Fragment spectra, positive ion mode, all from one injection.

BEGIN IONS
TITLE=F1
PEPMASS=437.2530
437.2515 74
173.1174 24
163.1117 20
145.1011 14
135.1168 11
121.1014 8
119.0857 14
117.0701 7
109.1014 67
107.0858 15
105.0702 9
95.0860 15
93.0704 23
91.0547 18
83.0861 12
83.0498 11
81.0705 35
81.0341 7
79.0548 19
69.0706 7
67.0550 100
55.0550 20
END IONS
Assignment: Ion formula probably C24H37O7+. Confidence 0.59. Energy setting: 27.5.
Assigned peaks: 55.0550 C4H7+ | 67.0550 C5H7+ | 69.0706 C5H9+ | 79.0548 C6H7+ | 81.0341 C5H5O+ | 81.0705 C6H9+ | 83.0498 C5H7O+ | 83.0861 C6H11+ | 91.0547 C7H7+ | 93.0704 C7H9+ | 95.0860 C7H11+ | 105.0702 C8H9+ | 107.0858 C8H11+ | 109.1014 C8H13+ | 117.0701 C9H9+ | 119.0857 C9H11+ | 121.1014 C9H13+ | 135.1168 C10H15+ | 145.1011 C11H13+ | 163.1117 C11H15O+ | 173.1174 C9H17O3+ | 437.2515 precursor

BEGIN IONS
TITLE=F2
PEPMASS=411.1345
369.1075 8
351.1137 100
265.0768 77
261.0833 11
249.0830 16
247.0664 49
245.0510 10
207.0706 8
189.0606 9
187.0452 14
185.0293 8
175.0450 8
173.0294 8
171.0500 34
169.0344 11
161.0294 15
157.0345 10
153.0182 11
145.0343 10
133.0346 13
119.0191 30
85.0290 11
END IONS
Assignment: Mass differences fit C2H4O2 to 351.1137, C6H10O4 to 265.0768, C6H10O5 to 249.0830. Fragments with one fitting formula: 85.0290 C4H5O2+. Energy setting: 27.5.

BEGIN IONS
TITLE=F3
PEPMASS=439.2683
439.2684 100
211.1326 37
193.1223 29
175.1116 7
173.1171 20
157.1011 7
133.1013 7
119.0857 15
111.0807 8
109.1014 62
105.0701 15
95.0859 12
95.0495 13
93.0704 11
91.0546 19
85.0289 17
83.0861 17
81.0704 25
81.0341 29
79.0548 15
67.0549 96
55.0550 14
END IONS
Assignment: Ion C24H39O7+, likely [M+H]+ of C24H38O7; structure open. Confidence 0.75. Energy setting: 27.5.
Assigned peaks: 55.0550 C4H7+ | 67.0549 C5H7+ | 79.0548 C6H7+ | 81.0341 C5H5O+ | 81.0704 C6H9+ | 83.0861 C6H11+ | 85.0289 C4H5O2+ | 91.0546 C7H7+ | 93.0704 C7H9+ | 95.0495 C6H7O+ | 95.0859 C7H11+ | 105.0701 C8H9+ | 109.1014 C8H13+ | 111.0807 C7H11O+ | 119.0857 C9H11+ | 133.1013 C10H13+ | 157.1011 C12H13+ | 173.1171 C9H17O3+ | 175.1116 C12H15O+ | 193.1223 C12H17O2+ | 211.1326 C12H19O3+ | 439.2684 precursor

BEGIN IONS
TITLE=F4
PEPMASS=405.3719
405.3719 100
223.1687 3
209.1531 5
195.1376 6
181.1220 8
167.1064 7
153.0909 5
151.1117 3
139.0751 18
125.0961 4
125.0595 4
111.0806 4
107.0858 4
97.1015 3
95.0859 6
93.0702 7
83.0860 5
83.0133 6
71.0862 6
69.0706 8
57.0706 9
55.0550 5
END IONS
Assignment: Fragments with one fitting formula: 151.1117 C10H15O+, 125.0961 C8H13O+, 125.0595 C7H9O2+, 111.0806 C7H11O+, 107.0858 C8H11+, 97.1015 C7H13+, 95.0859 C7H11+, 93.0702 C7H9+, 83.0860 C6H11+, 83.0133 C4H3O2+. Energy setting: 27.5.

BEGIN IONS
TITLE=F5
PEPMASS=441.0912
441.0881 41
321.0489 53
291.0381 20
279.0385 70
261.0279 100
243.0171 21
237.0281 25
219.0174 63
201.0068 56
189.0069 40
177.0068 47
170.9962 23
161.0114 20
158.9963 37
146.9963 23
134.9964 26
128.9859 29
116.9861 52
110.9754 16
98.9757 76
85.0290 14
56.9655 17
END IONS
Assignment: Likely metal adduct ion. Confidence 0.61. Energy setting: 27.5.

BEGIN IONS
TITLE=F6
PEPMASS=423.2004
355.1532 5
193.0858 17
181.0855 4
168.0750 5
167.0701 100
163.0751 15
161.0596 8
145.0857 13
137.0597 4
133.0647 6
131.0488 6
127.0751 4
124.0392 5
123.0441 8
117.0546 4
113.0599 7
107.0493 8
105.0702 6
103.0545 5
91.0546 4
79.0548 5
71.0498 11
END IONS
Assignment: [M+H]+ of C22H30O8; best candidate, uncertain: 5,5'-Dimethoxysecoisolariciresinol, COc1cc(CC(CO)C(CO)Cc2cc(OC)c(O)c(OC)c2)cc(OC)c1O. Class: Dibenzylbutane lignans. Confidence 0.52. Energy setting: 27.5.
Possible structures for C22H30O8 [M+H]+ (probability): 0.52 5,5'-Dimethoxysecoisolariciresinol, COc1cc(CC(CO)C(CO)Cc2cc(OC)c(O)c(OC)c2)cc(OC)c1O | 0.04 COc1cc(CC(O)C(O)CC(O)CCc2cc(OC)c(O)c(OC)c2)ccc1O | 0.44 none of these
Assigned peaks: 71.0498 C4H7O+ | 79.0548 C6H7+ | 103.0545 C8H7+ | 105.0702 C8H9+ | 107.0493 C7H7O+ | 113.0599 C6H9O2+ | 123.0441 C7H7O2+ | 131.0488 C9H7O+ | 133.0647 C9H9O+ | 137.0597 C8H9O2+ | 145.0857 C7H13O3+ | 161.0596 C10H9O2+ | 163.0751 C10H11O2+ | 167.0701 C9H11O3+ | 181.0855 C10H13O3+ | 193.0858 C11H13O3+ | 355.1532 C21H23O5+ loss of CH8O3

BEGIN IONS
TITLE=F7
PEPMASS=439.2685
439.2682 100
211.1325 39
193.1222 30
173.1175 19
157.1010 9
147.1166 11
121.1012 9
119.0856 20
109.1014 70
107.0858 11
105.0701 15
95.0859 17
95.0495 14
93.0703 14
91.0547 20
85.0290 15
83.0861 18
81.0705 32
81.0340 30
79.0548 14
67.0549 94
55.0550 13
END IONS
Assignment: Ion C24H39O7+, likely [M+H]+ of C24H38O7; structure open. Confidence 0.75. Energy setting: 27.5.
Assigned peaks: 55.0550 C4H7+ | 67.0549 C5H7+ | 79.0548 C6H7+ | 81.0340 C5H5O+ | 81.0705 C6H9+ | 83.0861 C6H11+ | 85.0290 C4H5O2+ | 91.0547 C7H7+ | 93.0703 C7H9+ | 95.0495 C6H7O+ | 95.0859 C7H11+ | 105.0701 C8H9+ | 107.0858 C8H11+ | 109.1014 C8H13+ | 119.0856 C9H11+ | 121.1012 C9H13+ | 147.1166 C11H15+ | 157.1010 C12H13+ | 173.1175 C9H17O3+ | 193.1222 C12H17O2+ | 211.1325 C12H19O3+ | 439.2682 precursor

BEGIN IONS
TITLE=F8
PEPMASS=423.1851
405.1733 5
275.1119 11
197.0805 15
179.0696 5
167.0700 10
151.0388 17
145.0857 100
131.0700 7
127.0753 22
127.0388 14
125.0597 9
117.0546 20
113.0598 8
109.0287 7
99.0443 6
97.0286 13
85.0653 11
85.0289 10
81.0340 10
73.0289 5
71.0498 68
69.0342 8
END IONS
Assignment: Ion formula probably C18H31O11+. Confidence 0.81. Energy setting: 27.5.
Assigned peaks: 69.0342 C4H5O+ | 71.0498 C4H7O+ | 73.0289 C3H5O2+ | 81.0340 C5H5O+ | 85.0289 C4H5O2+ | 85.0653 C5H9O+ | 97.0286 C5H5O2+ | 99.0443 C5H7O2+ | 109.0287 C6H5O2+ | 113.0598 C6H9O2+ | 117.0546 C5H9O3+ | 125.0597 C7H9O2+ | 127.0388 C6H7O3+ | 127.0753 C7H11O2+ | 131.0700 C6H11O3+ | 145.0857 C7H13O3+ | 151.0388 C8H7O3+ | 167.0700 C9H11O3+ | 179.0696 C10H11O3+ | 197.0805 C10H13O4+ | 275.1119 C12H19O7+ loss of C6H12O4

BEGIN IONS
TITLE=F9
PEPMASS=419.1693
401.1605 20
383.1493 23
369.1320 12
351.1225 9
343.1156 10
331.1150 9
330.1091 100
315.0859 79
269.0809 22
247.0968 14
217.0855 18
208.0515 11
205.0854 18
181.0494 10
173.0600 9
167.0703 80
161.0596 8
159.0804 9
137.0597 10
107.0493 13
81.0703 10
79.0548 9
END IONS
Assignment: [M+H]+ of C22H26O8; probably syringaresinol, COc1cc(C2OCC3C(c4cc(OC)c(O)c(OC)c4)OCC23)cc(OC)c1O or a near isomer. Confidence 0.77. Energy setting: 27.5.
Possible structures for C22H26O8 [M+H]+ (probability): 0.48 syringaresinol, COc1cc(C2OCC3C(c4cc(OC)c(O)c(OC)c4)OCC23)cc(OC)c1O | 0.52 none of these
Assigned peaks: 79.0548 C6H7+ | 81.0703 C6H9+ | 107.0493 C7H7O+ | 137.0597 C8H9O2+ | 159.0804 C11H11O+ | 161.0596 C10H9O2+ | 167.0703 C9H11O3+ | 173.0600 C11H9O2+ | 181.0494 C9H9O4+ | 205.0854 C12H13O3+ | 208.0515 C14H8O2+• | 217.0855 C13H13O3+ | 247.0968 C14H15O4+ loss of C8H12O4 | 269.0809 C16H13O4+ loss of C6H14O4 | 315.0859 C17H15O6+ loss of C5H12O2 | 330.1091 C18H18O6+• | 351.1225 C21H19O5+ loss of CH8O3 | 383.1493 C22H23O6+ loss of 2 H2O | 401.1605 C22H25O7+ loss of H2O

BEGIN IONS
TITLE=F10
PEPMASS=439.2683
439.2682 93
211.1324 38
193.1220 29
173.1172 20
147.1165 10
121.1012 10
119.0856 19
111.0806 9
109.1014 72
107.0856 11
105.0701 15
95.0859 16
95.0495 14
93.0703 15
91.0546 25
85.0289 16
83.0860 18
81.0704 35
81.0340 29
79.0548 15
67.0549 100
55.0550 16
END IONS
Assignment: Ion C24H39O7+, likely [M+H]+ of C24H38O7; structure open. Confidence 0.75. Energy setting: 27.5.
Assigned peaks: 55.0550 C4H7+ | 67.0549 C5H7+ | 79.0548 C6H7+ | 81.0340 C5H5O+ | 81.0704 C6H9+ | 83.0860 C6H11+ | 85.0289 C4H5O2+ | 91.0546 C7H7+ | 93.0703 C7H9+ | 95.0495 C6H7O+ | 95.0859 C7H11+ | 105.0701 C8H9+ | 107.0856 C8H11+ | 109.1014 C8H13+ | 111.0806 C7H11O+ | 119.0856 C9H11+ | 121.1012 C9H13+ | 147.1165 C11H15+ | 173.1172 C9H17O3+ | 193.1220 C12H17O2+ | 211.1324 C12H19O3+ | 439.2682 precursor

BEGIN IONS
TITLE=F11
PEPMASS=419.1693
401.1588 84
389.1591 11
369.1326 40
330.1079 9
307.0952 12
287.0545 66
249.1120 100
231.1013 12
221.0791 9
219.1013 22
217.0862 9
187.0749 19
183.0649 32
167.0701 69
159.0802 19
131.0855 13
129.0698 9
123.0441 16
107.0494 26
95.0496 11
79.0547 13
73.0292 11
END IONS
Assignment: [M+H]+ of C22H26O8; probably syringaresinol, COc1cc(C2OCC3C(c4cc(OC)c(O)c(OC)c4)OCC23)cc(OC)c1O or a near isomer. Confidence 0.76. Energy setting: 27.5.
Possible structures (probability): 0.49 syringaresinol, COc1cc(C2OCC3C(c4cc(OC)c(O)c(OC)c4)OCC23)cc(OC)c1O as [M+H]+ | 0.04 COc1cc2c(c(OC)c1O)OCC1Cc3cc(OC)c(O)c(OC)c3C2C1CO as [M+H]+ | 0.04 COc1cc(C2OC(c3cc(OC)c(O)c(OC)c3)C(CO)C2CO)cc(OC)c1O as [M+H-H2O]+ | 0.43 none of these
Assigned peaks: 73.0292 C3H5O2+ | 79.0547 C6H7+ | 95.0496 C6H7O+ | 107.0494 C7H7O+ | 123.0441 C7H7O2+ | 129.0698 C10H9+ | 131.0855 C10H11+ | 159.0802 C11H11O+ | 167.0701 C9H11O3+ | 183.0649 C9H11O4+ | 187.0749 C12H11O2+ | 217.0862 C13H13O3+ | 219.1013 C13H15O3+ | 231.1013 C14H15O3+ loss of C8H12O5 | 249.1120 C14H17O4+ loss of C8H10O4 | 287.0545 C15H11O6+ loss of C7H16O2 | 369.1326 C21H21O6+ loss of CH6O2 | 389.1591 C21H25O7+ loss of CH2O | 401.1588 C22H25O7+ loss of H2O

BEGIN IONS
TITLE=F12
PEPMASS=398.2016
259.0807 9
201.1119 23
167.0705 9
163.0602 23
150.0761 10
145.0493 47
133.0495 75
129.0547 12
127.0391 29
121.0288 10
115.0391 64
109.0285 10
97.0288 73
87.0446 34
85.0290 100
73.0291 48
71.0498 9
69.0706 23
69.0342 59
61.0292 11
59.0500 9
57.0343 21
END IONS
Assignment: [M+NH4]+ of C16H28O10; a weak lead is 3-Methyl-3-butenyl apiosyl-(1->6)-glucoside, C=C(C)CCOC1OC(COC2OCC(O)(CO)C2O)C(O)C(O)C1O or something close to it. Confidence 0.50. Energy setting: 27.5.
Possible structures for C16H28O10 [M+NH4]+ (probability): 0.10 3-Methyl-3-butenyl apiosyl-(1->6)-glucoside, C=C(C)CCOC1OC(COC2OCC(O)(CO)C2O)C(O)C(O)C1O | 0.90 none of these
Assigned peaks: 57.0343 C3H5O+ | 59.0500 C3H7O+ | 61.0292 C2H5O2+ | 69.0342 C4H5O+ | 69.0706 C5H9+ | 71.0498 C4H7O+ | 73.0291 C3H5O2+ | 85.0290 C4H5O2+ | 87.0446 C4H7O2+ | 97.0288 C5H5O2+ | 109.0285 C6H5O2+ | 115.0391 C5H7O3+ | 121.0288 C7H5O2+ | 127.0391 C6H7O3+ | 129.0547 C6H9O3+ | 133.0495 C5H9O4+ | 145.0493 C6H9O4+ | 150.0761 C5H12NO4+ | 163.0602 C6H11O5+ | 167.0705 C9H11O3+ | 201.1119 C10H17O4+ loss of C6H15NO6

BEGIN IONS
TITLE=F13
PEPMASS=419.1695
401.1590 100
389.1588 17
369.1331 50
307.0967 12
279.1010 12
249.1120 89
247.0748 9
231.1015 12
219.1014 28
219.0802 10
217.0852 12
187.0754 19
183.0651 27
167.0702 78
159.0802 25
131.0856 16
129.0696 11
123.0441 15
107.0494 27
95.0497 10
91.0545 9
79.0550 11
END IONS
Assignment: [M+H]+ of C22H26O8; probably syringaresinol, COc1cc(C2OCC3C(c4cc(OC)c(O)c(OC)c4)OCC23)cc(OC)c1O or a near isomer. Confidence 0.75. Energy setting: 27.5.
Possible structures (probability): 0.48 syringaresinol, COc1cc(C2OCC3C(c4cc(OC)c(O)c(OC)c4)OCC23)cc(OC)c1O as [M+H]+ | 0.04 COc1cc2c(c(OC)c1O)OCC1Cc3cc(OC)c(O)c(OC)c3C2C1CO as [M+H]+ | 0.04 COc1cc(C2OC(c3cc(OC)c(O)c(OC)c3)C(CO)C2CO)cc(OC)c1O as [M+H-H2O]+ | 0.44 none of these
Assigned peaks: 79.0550 C6H7+ | 91.0545 C7H7+ | 95.0497 C6H7O+ | 107.0494 C7H7O+ | 123.0441 C7H7O2+ | 129.0696 C10H9+ | 131.0856 C10H11+ | 159.0802 C11H11O+ | 167.0702 C9H11O3+ | 183.0651 C9H11O4+ | 187.0754 C12H11O2+ | 217.0852 C13H13O3+ | 219.0802 C16H11O+ | 219.1014 C13H15O3+ | 231.1015 C14H15O3+ loss of C8H12O5 | 249.1120 C14H17O4+ loss of C8H10O4 | 307.0967 C19H15O4+ loss of C3H12O4 | 369.1331 C21H21O6+ loss of CH6O2 | 389.1588 C21H25O7+ loss of CH2O | 401.1590 C22H25O7+ loss of H2O

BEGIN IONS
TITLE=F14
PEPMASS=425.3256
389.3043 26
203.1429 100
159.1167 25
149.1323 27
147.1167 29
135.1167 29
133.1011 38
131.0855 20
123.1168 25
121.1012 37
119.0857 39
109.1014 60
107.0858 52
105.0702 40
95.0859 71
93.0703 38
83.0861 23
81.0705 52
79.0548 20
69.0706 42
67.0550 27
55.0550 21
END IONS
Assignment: Mass differences fit 2 H2O to 389.3043. Formula candidates: C25H45O5+ 0.84. If right, neutral C25H44O5, [M+H]+. Under C25H45O5+: fragment formulas: 389.3043 C25H41O3+, 203.1429 C14H19O+, 159.1167 C12H15+, 149.1323 C11H17+, 147.1167 C11H15+, 135.1167 C10H15+, 133.1011 C10H13+, 131.0855 C10H11+, 123.1168 C9H15+, 121.1012 C9H13+, 119.0857 C9H11+, 109.1014 C8H13+, 107.0858 C8H11+, 105.0702 C8H9+, 95.0859 C7H11+, 93.0703 C7H9+, 83.0861 C6H11+, 81.0705 C6H9+, 79.0548 C6H7+, 69.0706 C5H9+, 67.0550 C5H7+, 55.0550 C4H7+. Energy setting: 27.5.

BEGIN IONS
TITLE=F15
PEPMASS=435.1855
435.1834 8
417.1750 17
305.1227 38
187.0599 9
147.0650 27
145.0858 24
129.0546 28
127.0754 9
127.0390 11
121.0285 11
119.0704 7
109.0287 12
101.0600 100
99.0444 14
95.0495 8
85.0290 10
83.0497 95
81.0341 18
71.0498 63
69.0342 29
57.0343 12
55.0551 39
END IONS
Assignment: Ion formula probably C19H31O11+. Confidence 0.78. Energy setting: 27.5.
Assigned peaks: 55.0551 C4H7+ | 57.0343 C3H5O+ | 69.0342 C4H5O+ | 71.0498 C4H7O+ | 81.0341 C5H5O+ | 83.0497 C5H7O+ | 85.0290 C4H5O2+ | 95.0495 C6H7O+ | 99.0444 C5H7O2+ | 101.0600 C5H9O2+ | 109.0287 C6H5O2+ | 119.0704 C5H11O3+ | 121.0285 C7H5O2+ | 127.0390 C6H7O3+ | 127.0754 C7H11O2+ | 129.0546 C6H9O3+ | 145.0858 C7H13O3+ | 147.0650 C6H11O4+ | 187.0599 C8H11O5+ | 305.1227 C13H21O8+ loss of C6H10O3 | 417.1750 C19H29O10+ loss of H2O | 435.1834 precursor

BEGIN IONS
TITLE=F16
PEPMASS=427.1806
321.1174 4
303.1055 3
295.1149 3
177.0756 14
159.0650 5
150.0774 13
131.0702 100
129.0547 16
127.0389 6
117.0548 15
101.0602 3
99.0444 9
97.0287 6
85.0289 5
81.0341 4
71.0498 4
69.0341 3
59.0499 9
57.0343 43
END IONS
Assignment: Ion C17H31O12+, likely [M+H]+ of C17H30O12; structure open. Confidence 0.78. Energy setting: 27.5.
Assigned peaks: 57.0343 C3H5O+ | 59.0499 C3H7O+ | 85.0289 C4H5O2+ | 97.0287 C5H5O2+ | 99.0444 C5H7O2+ | 117.0548 C5H9O3+ | 127.0389 C6H7O3+ | 129.0547 C6H9O3+ | 131.0702 C6H11O3+ | 159.0650 C7H11O4+ | 177.0756 C7H13O5+ | 321.1174 C13H21O9+ loss of C4H10O3

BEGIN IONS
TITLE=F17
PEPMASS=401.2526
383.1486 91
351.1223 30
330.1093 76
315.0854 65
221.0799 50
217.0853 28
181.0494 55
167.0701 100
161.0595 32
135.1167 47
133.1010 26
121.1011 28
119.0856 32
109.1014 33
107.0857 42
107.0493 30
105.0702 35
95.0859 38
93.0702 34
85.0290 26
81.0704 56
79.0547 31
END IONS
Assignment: Ion C21H37O7+, likely [M+H]+ of C21H36O7; structure open. Confidence 0.80. Energy setting: 27.5.
Assigned peaks: 79.0547 C6H7+ | 81.0704 C6H9+ | 85.0290 C4H5O2+ | 93.0702 C7H9+ | 95.0859 C7H11+ | 105.0702 C8H9+ | 107.0493 C7H7O+ | 107.0857 C8H11+ | 109.1014 C8H13+ | 119.0856 C9H11+ | 121.1011 C9H13+ | 133.1010 C10H13+ | 135.1167 C10H15+ | 161.0595 C10H9O2+ | 167.0701 C9H11O3+ | 181.0494 C9H9O4+ | 217.0853 C13H13O3+ loss of C8H24O4

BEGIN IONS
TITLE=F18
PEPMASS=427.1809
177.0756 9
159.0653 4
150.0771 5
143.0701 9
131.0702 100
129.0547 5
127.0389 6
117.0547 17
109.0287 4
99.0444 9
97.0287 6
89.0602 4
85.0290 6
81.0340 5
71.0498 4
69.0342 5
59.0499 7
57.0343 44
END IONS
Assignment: Ion C17H31O12+, likely [M+H]+ of C17H30O12; structure open. Confidence 0.78. Energy setting: 27.5.
Assigned peaks: 57.0343 C3H5O+ | 59.0499 C3H7O+ | 69.0342 C4H5O+ | 81.0340 C5H5O+ | 85.0290 C4H5O2+ | 89.0602 C4H9O2+ | 97.0287 C5H5O2+ | 99.0444 C5H7O2+ | 117.0547 C5H9O3+ | 127.0389 C6H7O3+ | 129.0547 C6H9O3+ | 131.0702 C6H11O3+ | 143.0701 C7H11O3+ | 177.0756 C7H13O5+

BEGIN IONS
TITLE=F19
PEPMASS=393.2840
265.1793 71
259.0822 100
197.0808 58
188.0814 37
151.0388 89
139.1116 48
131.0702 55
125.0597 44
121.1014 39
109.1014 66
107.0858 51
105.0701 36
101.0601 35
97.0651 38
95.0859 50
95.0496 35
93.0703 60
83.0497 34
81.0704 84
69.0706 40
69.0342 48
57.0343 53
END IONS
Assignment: Fragments with one fitting formula: 139.1116 C9H15O+, 131.0702 C6H11O3+, 125.0597 C7H9O2+, 121.1014 C9H13+, 109.1014 C8H13+, 107.0858 C8H11+, 105.0701 C8H9+, 101.0601 C5H9O2+, 97.0651 C6H9O+, 95.0859 C7H11+, 95.0496 C6H7O+, 93.0703 C7H9+, 83.0497 C5H7O+, 81.0704 C6H9+. Energy setting: 27.5.

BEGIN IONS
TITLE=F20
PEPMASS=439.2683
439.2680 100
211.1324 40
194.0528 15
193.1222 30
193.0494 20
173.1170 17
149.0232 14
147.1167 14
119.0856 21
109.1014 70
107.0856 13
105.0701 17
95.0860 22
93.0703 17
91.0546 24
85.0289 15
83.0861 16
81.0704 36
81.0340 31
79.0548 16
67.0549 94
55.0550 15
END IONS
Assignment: Ion C24H39O7+, likely [M+H]+ of C24H38O7; structure open. Confidence 0.74. Energy setting: 27.5.
Assigned peaks: 55.0550 C4H7+ | 67.0549 C5H7+ | 79.0548 C6H7+ | 81.0340 C5H5O+ | 81.0704 C6H9+ | 83.0861 C6H11+ | 85.0289 C4H5O2+ | 91.0546 C7H7+ | 93.0703 C7H9+ | 95.0860 C7H11+ | 105.0701 C8H9+ | 107.0856 C8H11+ | 109.1014 C8H13+ | 119.0856 C9H11+ | 147.1167 C11H15+ | 149.0232 C8H5O3+ | 173.1170 C9H17O3+ | 193.0494 C10H9O4+ | 193.1222 C12H17O2+ | 211.1324 C12H19O3+ | 439.2680 precursor

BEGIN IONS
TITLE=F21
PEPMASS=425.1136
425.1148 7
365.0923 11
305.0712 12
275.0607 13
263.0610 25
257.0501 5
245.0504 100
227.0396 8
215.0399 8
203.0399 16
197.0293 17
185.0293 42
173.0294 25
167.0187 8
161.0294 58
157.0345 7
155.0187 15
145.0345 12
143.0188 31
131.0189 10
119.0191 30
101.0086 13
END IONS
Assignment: Mass differences fit C2H4O2 to 365.0923, C6H10O5 to 263.0610, C6H12O6 to 245.0504, C12H20O10 to 101.0086. Energy setting: 27.5.

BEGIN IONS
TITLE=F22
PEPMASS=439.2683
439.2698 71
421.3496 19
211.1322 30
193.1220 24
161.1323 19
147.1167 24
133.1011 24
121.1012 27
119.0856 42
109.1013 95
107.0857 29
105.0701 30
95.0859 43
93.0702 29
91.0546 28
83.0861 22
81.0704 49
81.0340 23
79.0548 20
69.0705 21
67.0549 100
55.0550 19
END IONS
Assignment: Ion C24H39O7+, likely [M+H]+ of C24H38O7; structure open. Confidence 0.73. Energy setting: 27.5.
Assigned peaks: 55.0550 C4H7+ | 67.0549 C5H7+ | 69.0705 C5H9+ | 79.0548 C6H7+ | 81.0340 C5H5O+ | 81.0704 C6H9+ | 83.0861 C6H11+ | 91.0546 C7H7+ | 93.0702 C7H9+ | 95.0859 C7H11+ | 105.0701 C8H9+ | 107.0857 C8H11+ | 109.1013 C8H13+ | 119.0856 C9H11+ | 121.1012 C9H13+ | 133.1011 C10H13+ | 147.1167 C11H15+ | 161.1323 C12H17+ | 193.1220 C12H17O2+ | 211.1322 C12H19O3+ | 439.2698 precursor

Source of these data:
Study organism: Quercus aliena var. acutiserrata
MS platform: Q Exactive
Title: Reference metabolome of Quercus aliena var. acutiserrata, several tissues, redundant spectra removed
